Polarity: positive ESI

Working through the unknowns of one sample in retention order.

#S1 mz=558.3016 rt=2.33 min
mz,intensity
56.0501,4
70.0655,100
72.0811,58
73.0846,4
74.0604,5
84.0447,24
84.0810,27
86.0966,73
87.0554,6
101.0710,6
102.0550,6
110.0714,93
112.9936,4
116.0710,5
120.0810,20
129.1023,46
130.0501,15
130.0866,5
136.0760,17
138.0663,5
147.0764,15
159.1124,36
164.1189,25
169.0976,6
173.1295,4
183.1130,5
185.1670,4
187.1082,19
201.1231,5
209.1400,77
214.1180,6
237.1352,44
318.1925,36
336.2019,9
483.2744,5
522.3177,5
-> By mass alone: 169.0976 C8H13N2O2+, 147.0764 C5H11N2O3+, 138.0663 C6H8N3O+, 136.0760 C8H10NO+, 130.0866 C6H12NO2+, 130.0501 C5H8NO3+, 120.0810 C8H10N+, 116.0710 C5H10NO2+, 110.0714 C5H8N3+, 102.0550 C4H8NO2+, 101.0710 C4H9N2O+, 87.0554 C3H7N2O+, 86.0966 C5H12N+, 84.0810 C5H10N+, 84.0447 C4H6NO+, 72.0811 C4H10N+, 70.0655 C4H8N+. No formula scored well. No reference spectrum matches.

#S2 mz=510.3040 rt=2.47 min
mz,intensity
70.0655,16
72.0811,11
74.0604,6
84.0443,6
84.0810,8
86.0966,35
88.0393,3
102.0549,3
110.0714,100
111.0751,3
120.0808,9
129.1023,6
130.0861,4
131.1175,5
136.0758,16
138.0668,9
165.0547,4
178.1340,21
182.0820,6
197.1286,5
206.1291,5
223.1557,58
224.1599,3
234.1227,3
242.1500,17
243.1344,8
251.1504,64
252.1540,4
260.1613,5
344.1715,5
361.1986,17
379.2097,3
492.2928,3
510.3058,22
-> C23H40N7O6+; most likely C23H39N7O6 as [M+H]+. No structure assigned.
Peaks: 70.0655 C4H8N+; 72.0811 C4H10N+; 74.0604 C3H8NO+; 84.0443 C4H6NO+; 84.0810 C5H10N+; 86.0966 C5H12N+; 110.0714 C5H8N3+; 120.0808 C8H10N+; 129.1023 C6H13N2O+; 131.1175 C6H15N2O+; 136.0758 C8H10NO+; 138.0668 C6H8N3O+; 165.0547 C9H9O3+; 178.1340 C10H16N3+; 182.0820 C9H12NO3+; 197.1286 C10H17N2O2+; 206.1291 C11H16N3O+; 223.1557 C11H19N4O+; 242.1500 C11H20N3O3+; 361.1986 C17H25N6O3+; 510.3058 C23H40N7O6+ precursor

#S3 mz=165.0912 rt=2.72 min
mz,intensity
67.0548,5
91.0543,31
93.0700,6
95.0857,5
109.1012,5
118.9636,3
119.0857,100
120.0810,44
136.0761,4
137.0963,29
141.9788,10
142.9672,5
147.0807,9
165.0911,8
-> Mass differences fit CO to 137.0963, CH2O2 to 119.0857. By mass alone: 137.0963 C9H13O+, 120.0810 C8H10N+, 119.0857 C9H11+, 109.1012 C8H13+, 93.0700 C7H9+, 91.0543 C7H7+, 67.0548 C5H7+. No formula scored well. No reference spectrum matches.

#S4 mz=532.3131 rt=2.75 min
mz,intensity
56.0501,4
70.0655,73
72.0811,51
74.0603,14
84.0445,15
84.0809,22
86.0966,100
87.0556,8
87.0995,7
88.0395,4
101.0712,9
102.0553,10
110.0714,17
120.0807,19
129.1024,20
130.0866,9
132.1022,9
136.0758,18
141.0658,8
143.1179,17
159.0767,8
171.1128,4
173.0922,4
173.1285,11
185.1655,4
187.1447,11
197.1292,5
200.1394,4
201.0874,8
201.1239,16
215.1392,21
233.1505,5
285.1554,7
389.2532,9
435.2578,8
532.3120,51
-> C25H43N5NaO6+; most likely C25H43N5O6 as [M+Na]+. No structure assigned.
Peaks: 70.0655 C4H8N+; 72.0811 C4H10N+; 74.0603 C3H8NO+; 84.0445 C4H6NO+; 84.0809 C5H10N+; 86.0966 C5H12N+; 87.0556 C3H7N2O+; 88.0395 C3H6NO2+; 101.0712 C4H9N2O+; 102.0553 C4H8NO2+; 110.0714 C5H8N3+; 120.0807 C8H10N+; 129.1024 C6H13N2O+; 130.0866 C6H12NO2+; 132.1022 C6H14NO2+; 136.0758 C8H10NO+; 141.0658 C6H9N2O2+; 143.1179 C7H15N2O+; 159.0767 C6H11N2O3+; 173.1285 C8H17N2O2+; 187.1447 C9H19N2O2+; 197.1292 C10H17N2O2+; 201.0874 C8H13N2O4+; 201.1239 C9H17N2O3+; 215.1392 C10H19N2O3+; 285.1554 C12H21N4O4+; 435.2578 C20H36N4NaO5+ loss of C5H7NO; 532.3120 C25H43N5NaO6+ precursor

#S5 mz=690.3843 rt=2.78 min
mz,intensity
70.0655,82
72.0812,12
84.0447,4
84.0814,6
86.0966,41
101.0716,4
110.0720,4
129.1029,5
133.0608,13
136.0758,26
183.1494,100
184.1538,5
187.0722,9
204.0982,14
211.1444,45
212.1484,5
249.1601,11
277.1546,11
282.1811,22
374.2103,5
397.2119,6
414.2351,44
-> By mass alone: 136.0758 C8H10NO+, 129.1029 C6H13N2O+, 86.0966 C5H12N+, 84.0814 C5H10N+, 72.0812 C4H10N+, 70.0655 C4H8N+. No formula scored well. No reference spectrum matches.

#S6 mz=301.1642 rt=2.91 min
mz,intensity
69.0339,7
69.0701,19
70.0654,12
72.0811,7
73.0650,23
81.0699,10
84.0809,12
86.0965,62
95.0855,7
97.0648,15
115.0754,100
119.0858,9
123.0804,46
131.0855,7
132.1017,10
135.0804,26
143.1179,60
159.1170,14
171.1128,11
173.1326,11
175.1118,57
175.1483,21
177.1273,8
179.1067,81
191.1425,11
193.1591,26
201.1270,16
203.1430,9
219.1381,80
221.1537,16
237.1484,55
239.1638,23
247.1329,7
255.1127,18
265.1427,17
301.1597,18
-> Mass differences fit 2 H2O to 265.1427, CH2O2 + H2O to 237.1484. By mass alone: 173.1326 C13H17+, 159.1170 C12H15+, 119.0858 C9H11+, 97.0648 C6H9O+, 95.0855 C7H11+, 86.0965 C5H12N+, 84.0809 C5H10N+, 81.0699 C6H9+, 73.0650 C4H9O+, 72.0811 C4H10N+, 70.0654 C4H8N+, 69.0701 C5H9+, 69.0339 C4H5O+. No formula scored well. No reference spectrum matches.

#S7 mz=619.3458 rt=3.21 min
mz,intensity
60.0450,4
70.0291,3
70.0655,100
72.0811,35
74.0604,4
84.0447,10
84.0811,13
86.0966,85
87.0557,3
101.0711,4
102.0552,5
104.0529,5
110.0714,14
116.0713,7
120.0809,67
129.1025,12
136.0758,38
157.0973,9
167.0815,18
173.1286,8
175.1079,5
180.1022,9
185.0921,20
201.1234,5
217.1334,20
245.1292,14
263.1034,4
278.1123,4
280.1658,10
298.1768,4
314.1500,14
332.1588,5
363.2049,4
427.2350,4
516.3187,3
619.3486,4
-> C30H47N6O8+; most likely C30H46N6O8 as [M+H]+. No structure assigned.
Candidates for C30H46N6O8 [M+H]+, with the chance of each: 10% CC(C)CC(NC(=O)C(CO)NC(=O)C1CCCN1C(=O)C(N)Cc1ccccc1)C(=O)NC(C(=O)NCC(=O)O)C(C)C (in silico); 3% CCC(C)C(NC(=O)C(CO)NC(=O)C1CCCN1C(=O)C(N)Cc1ccccc1)C(=O)NC(C(=O)NCC(=O)O)C(C)C (in silico); 87% none of these
Peaks: 70.0655 C4H8N+; 72.0811 C4H10N+; 74.0604 C3H8NO+; 84.0447 C4H6NO+; 84.0811 C5H10N+; 86.0966 C5H12N+; 102.0552 C4H8NO2+; 110.0714 C5H8N3+; 116.0713 C5H10NO2+; 120.0809 C8H10N+; 129.1025 C6H13N2O+; 136.0758 C8H10NO+; 157.0973 C7H13N2O2+; 167.0815 C8H11N2O2+; 173.1286 C8H17N2O2+; 175.1079 C7H15N2O3+; 180.1022 C10H14NO2+; 185.0921 C8H13N2O3+; 201.1234 C9H17N2O3+; 217.1334 C13H17N2O+; 245.1292 C14H17N2O2+; 280.1658 C14H22N3O3+; 298.1768 C14H24N3O4+; 314.1500 C17H20N3O3+; 619.3486 C30H47N6O8+ precursor

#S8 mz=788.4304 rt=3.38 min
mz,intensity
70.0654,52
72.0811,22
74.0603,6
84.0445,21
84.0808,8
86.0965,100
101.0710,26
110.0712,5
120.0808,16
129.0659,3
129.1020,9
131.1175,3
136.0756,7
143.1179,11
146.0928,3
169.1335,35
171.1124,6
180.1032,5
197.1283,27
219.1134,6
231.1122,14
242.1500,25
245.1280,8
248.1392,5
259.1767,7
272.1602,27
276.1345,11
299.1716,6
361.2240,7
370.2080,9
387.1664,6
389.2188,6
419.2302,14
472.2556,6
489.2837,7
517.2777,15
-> C37H58N9O10+; most likely C37H57N9O10 as [M+H]+. No structure assigned. Class: Polypeptides.
Peaks: 70.0654 C4H8N+; 72.0811 C4H10N+; 74.0603 C3H8NO+; 84.0445 C4H6NO+; 84.0808 C5H10N+; 86.0965 C5H12N+; 101.0710 C4H9N2O+; 110.0712 C5H8N3+; 120.0808 C8H10N+; 129.1020 C6H13N2O+; 136.0756 C8H10NO+; 143.1179 C7H15N2O+; 169.1335 C9H17N2O+; 171.1124 C8H15N2O2+; 197.1283 C10H17N2O2+; 219.1134 C12H15N2O2+; 231.1122 C13H15N2O2+; 242.1500 C11H20N3O3+; 245.1280 C14H17N2O2+; 248.1392 C13H18N3O2+; 259.1767 C11H23N4O3+; 272.1602 C12H22N3O4+; 276.1345 C14H18N3O3+

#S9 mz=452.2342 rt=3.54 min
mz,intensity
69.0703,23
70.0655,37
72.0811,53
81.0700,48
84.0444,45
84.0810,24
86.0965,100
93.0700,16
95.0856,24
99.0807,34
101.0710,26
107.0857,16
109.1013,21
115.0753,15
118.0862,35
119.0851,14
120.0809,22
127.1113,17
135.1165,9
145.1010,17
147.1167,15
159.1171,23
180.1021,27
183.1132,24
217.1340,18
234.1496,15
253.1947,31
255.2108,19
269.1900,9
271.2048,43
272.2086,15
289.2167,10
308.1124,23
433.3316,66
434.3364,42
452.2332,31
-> By mass alone: 159.1171 C12H15+, 147.1167 C11H15+, 145.1010 C11H13+, 135.1165 C10H15+, 120.0809 C8H10N+, 119.0851 C9H11+, 118.0862 C5H12NO2+, 109.1013 C8H13+, 107.0857 C8H11+, 101.0710 C4H9N2O+, 99.0807 C6H11O+, 95.0856 C7H11+, 93.0700 C7H9+, 86.0965 C5H12N+, 84.0810 C5H10N+, 84.0444 C4H6NO+, 81.0700 C6H9+, 72.0811 C4H10N+, 70.0655 C4H8N+, 69.0703 C5H9+. No formula scored well. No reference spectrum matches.

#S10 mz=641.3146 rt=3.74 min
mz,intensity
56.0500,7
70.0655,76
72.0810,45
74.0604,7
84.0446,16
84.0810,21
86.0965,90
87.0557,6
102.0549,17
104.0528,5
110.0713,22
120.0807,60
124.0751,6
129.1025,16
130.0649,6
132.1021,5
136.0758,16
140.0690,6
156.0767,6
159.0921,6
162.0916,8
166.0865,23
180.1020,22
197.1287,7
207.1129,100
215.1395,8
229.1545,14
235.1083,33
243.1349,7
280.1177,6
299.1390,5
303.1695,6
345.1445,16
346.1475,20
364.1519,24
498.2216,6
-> By mass alone: 159.0921 C10H11N2+, 156.0767 C6H10N3O2+, 136.0758 C8H10NO+, 130.0649 C9H8N+, 129.1025 C6H13N2O+, 120.0807 C8H10N+, 110.0713 C5H8N3+, 102.0549 C4H8NO2+, 87.0557 C3H7N2O+, 86.0965 C5H12N+, 84.0810 C5H10N+, 84.0446 C4H6NO+, 74.0604 C3H8NO+, 72.0810 C4H10N+, 70.0655 C4H8N+, 56.0500 C3H6N+. No formula scored well. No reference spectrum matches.

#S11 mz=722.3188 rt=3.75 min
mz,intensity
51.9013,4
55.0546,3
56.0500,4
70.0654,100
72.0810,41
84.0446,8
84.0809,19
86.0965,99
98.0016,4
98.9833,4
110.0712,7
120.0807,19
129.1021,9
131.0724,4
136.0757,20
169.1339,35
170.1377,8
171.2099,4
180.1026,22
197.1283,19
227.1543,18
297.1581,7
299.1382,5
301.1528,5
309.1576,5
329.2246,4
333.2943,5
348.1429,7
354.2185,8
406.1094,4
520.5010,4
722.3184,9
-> By mass alone: 169.1339 C9H17N2O+, 120.0807 C8H10N+, 110.0712 C5H8N3+, 86.0965 C5H12N+, 84.0809 C5H10N+, 84.0446 C4H6NO+, 72.0810 C4H10N+, 70.0654 C4H8N+. Ranked ion formulas (unconfirmed): C27H52N3O19+ 0.09. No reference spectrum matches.

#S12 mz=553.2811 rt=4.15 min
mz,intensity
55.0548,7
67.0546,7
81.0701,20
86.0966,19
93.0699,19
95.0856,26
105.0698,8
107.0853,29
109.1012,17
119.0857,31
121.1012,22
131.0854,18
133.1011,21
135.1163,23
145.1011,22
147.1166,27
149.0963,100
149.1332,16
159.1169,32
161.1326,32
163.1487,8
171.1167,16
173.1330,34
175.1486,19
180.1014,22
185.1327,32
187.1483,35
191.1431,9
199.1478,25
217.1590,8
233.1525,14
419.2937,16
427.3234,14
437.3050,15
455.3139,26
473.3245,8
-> By mass alone: 173.1330 C13H17+, 171.1167 C13H15+, 163.1487 C12H19+, 161.1326 C12H17+, 159.1169 C12H15+, 149.1332 C11H17+, 149.0963 C10H13O+, 147.1166 C11H15+, 145.1011 C11H13+, 135.1163 C10H15+, 133.1011 C10H13+, 131.0854 C10H11+, 121.1012 C9H13+, 119.0857 C9H11+, 109.1012 C8H13+, 107.0853 C8H11+, 105.0698 C8H9+, 95.0856 C7H11+, 93.0699 C7H9+, 86.0966 C5H12N+, 81.0701 C6H9+, 67.0546 C5H7+, 55.0548 C4H7+. No formula scored well. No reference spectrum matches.

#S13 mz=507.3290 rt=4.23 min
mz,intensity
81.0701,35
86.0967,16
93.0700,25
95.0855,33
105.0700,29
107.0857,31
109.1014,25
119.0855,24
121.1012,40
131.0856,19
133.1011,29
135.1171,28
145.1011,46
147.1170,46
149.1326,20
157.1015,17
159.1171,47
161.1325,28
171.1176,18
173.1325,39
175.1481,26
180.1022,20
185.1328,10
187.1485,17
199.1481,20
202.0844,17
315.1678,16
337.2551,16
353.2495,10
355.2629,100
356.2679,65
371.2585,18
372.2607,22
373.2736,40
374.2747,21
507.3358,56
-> By mass alone: 173.1325 C13H17+, 171.1176 C13H15+, 161.1325 C12H17+, 159.1171 C12H15+, 157.1015 C12H13+, 149.1326 C11H17+, 147.1170 C11H15+, 145.1011 C11H13+, 135.1171 C10H15+, 133.1011 C10H13+, 131.0856 C10H11+, 121.1012 C9H13+, 119.0855 C9H11+, 109.1014 C8H13+, 107.0857 C8H11+, 105.0700 C8H9+, 95.0855 C7H11+, 93.0700 C7H9+, 86.0967 C5H12N+, 81.0701 C6H9+. No formula scored well. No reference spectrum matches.

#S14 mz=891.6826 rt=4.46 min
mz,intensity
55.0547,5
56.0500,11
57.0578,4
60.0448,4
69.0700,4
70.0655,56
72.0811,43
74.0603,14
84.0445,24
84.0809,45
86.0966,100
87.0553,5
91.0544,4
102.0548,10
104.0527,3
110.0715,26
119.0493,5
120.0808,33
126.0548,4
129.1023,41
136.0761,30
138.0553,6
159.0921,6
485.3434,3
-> By mass alone: 159.0921 C10H11N2+, 138.0553 C7H8NO2+, 136.0761 C8H10NO+, 120.0808 C8H10N+, 102.0548 C4H8NO2+, 86.0966 C5H12N+, 84.0809 C5H10N+, 84.0445 C4H6NO+, 74.0603 C3H8NO+, 72.0811 C4H10N+, 70.0655 C4H8N+, 56.0500 C3H6N+, 55.0547 C4H7+. No formula scored well. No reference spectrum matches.

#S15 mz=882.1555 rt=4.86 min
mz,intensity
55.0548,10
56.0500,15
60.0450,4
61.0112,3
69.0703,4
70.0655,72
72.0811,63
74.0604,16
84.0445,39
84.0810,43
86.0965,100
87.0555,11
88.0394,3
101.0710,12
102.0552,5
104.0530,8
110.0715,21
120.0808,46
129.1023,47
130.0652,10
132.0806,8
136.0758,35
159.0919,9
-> By mass alone: 159.0919 C10H11N2+, 136.0758 C8H10NO+, 132.0806 C9H10N+, 130.0652 C9H8N+, 129.1023 C6H13N2O+, 120.0808 C8H10N+, 101.0710 C4H9N2O+, 87.0555 C3H7N2O+, 86.0965 C5H12N+, 84.0810 C5H10N+, 84.0445 C4H6NO+, 74.0604 C3H8NO+, 72.0811 C4H10N+, 70.0655 C4H8N+, 56.0500 C3H6N+, 55.0548 C4H7+. No formula scored well. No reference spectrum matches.

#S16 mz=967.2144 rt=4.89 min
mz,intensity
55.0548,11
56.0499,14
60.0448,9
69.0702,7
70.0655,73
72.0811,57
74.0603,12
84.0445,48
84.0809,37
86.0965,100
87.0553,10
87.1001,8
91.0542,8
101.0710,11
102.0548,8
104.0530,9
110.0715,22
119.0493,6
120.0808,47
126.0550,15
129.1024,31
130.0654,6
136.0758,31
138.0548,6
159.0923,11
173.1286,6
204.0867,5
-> By mass alone: 159.0923 C10H11N2+, 136.0758 C8H10NO+, 130.0654 C9H8N+, 129.1024 C6H13N2O+, 120.0808 C8H10N+, 102.0548 C4H8NO2+, 101.0710 C4H9N2O+, 91.0542 C7H7+, 87.0553 C3H7N2O+, 86.0965 C5H12N+, 84.0809 C5H10N+, 84.0445 C4H6NO+, 74.0603 C3H8NO+, 72.0811 C4H10N+, 70.0655 C4H8N+, 69.0702 C5H9+, 60.0448 C2H6NO+, 56.0499 C3H6N+, 55.0548 C4H7+. No formula scored well. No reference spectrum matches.
